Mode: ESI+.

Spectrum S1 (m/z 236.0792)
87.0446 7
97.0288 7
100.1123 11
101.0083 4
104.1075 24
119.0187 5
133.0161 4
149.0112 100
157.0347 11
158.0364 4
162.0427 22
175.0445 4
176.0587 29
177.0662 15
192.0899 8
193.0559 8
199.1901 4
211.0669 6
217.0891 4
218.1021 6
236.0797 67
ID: Mass differences fit C2H4O2 to 176.0587. Fragments with one fitting formula: 104.1075 C5H14NO+, 100.1123 C6H14N+, 97.0288 C5H5O2+, 87.0446 C4H7O2+. Often a marker: 104.1075 (choline); isomers are possible. Eluted at 0.3 min.

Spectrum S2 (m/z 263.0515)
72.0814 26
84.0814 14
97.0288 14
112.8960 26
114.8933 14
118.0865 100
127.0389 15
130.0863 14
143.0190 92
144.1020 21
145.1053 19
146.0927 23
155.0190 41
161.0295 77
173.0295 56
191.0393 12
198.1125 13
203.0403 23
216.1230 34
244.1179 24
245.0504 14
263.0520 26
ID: Fragments with one fitting formula: 127.0389 C6H7O3+, 97.0288 C5H5O2+. Eluted at 0.3 min.

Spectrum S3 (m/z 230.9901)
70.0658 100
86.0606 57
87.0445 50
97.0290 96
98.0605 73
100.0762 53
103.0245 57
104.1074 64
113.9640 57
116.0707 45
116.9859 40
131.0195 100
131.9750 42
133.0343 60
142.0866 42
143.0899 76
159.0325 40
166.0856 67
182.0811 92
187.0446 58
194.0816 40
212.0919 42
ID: No annotation. Eluted at 0.3 min.

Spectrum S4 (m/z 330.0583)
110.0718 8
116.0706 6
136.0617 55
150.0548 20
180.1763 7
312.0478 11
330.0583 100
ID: Best ion formula, uncertain: C11H17KNO8+. Another ion of the same compound would help confirm this. Eluted at 0.4 min.

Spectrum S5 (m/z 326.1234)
69.0342 19 C4H5O+
85.0289 25 C4H5O2+
97.0290 35 C5H5O2+
107.0495 24 C7H7O+
119.0494 21 C8H7O+
123.0443 39 C7H7O2+
127.0389 31 C6H7O3+
136.0757 71 C8H10NO+
143.0579 15
144.0657 22 C6H10NO3+
147.0441 30 C9H7O2+
148.0756 66 C9H10NO+
160.0757 13 C10H10NO+
165.0546 77 C9H9O3+
182.0811 59 C9H12NO3+
194.0814 25 C10H12NO3+
214.0863 12 C13H12NO2+
260.0912 14 C14H14NO4+ (CH6O3 lost)
262.1067 16
280.1178 93 C14H18NO5+ (CH2O2 lost)
308.1126 100 C15H18NO6+ (H2O lost)
326.1230 75 C15H20NO7+ (precursor)
ID: [M+H-H2O]+ of C15H21NO8; probably N-Fructosyl tyrosine, O=C(O)C(Cc1ccc(O)cc1)NCC1(O)OC(CO)C(O)C1O or a near isomer. Class: Carboxylic acids and derivatives. Estimated probability 0.72. Eluted at 0.4 min.
Possible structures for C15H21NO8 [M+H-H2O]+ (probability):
  0.25 N-Fructosyl tyrosine, O=C(O)C(Cc1ccc(O)cc1)NCC1(O)OC(CO)C(O)C1O
  0.12 N-(1-deoxy-fructopyranos-1-yl)-tyrosine betaine, O=C(O)C(Cc1ccc(O)cc1)NCC1(O)OCC(O)C(O)C1O
  0.08 O=C(O)C(Cc1ccc(O)cc1)NCC(=O)C(O)C(O)C(O)CO
  0.07 O=C(O)C(Cc1ccc(O)cc1)NC1(CO)OC(CO)C(O)C1O
  0.48 none of these

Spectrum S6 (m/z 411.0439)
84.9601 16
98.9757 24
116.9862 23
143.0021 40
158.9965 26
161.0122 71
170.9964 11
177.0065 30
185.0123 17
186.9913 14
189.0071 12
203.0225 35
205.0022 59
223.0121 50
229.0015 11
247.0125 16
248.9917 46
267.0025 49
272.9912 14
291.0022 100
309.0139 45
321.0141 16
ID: Mass differences fit C6H10O5 to 248.9917. Eluted at 0.4 min.

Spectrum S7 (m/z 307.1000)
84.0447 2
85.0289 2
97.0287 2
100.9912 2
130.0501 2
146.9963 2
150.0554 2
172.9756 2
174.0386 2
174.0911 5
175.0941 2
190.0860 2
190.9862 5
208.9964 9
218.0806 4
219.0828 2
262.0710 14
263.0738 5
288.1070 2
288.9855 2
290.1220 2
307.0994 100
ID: Fragments with one fitting formula: 130.0501 C5H8NO3+, 97.0287 C5H5O2+, 85.0289 C4H5O2+, 84.0447 C4H6NO+. Eluted at 0.4 min.

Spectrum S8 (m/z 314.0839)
50.9267 3
67.9220 4
97.0288 61 C5H5O2+
136.0618 97
164.0567 7
179.0394 5
223.2781 5
224.0522 8
227.8113 5
296.0746 58 C11H15NNaO7+ (H2O lost)
314.0849 100 C11H17NNaO8+ (precursor)
ID: Best ion formula, uncertain: C11H17NNaO8+. Estimated probability 0.53. Eluted at 0.4 min.

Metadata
Mass spectrometer: Q Exactive
Sample: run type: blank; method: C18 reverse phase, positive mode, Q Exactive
Dataset: ONR Primary - Stool and Plasma
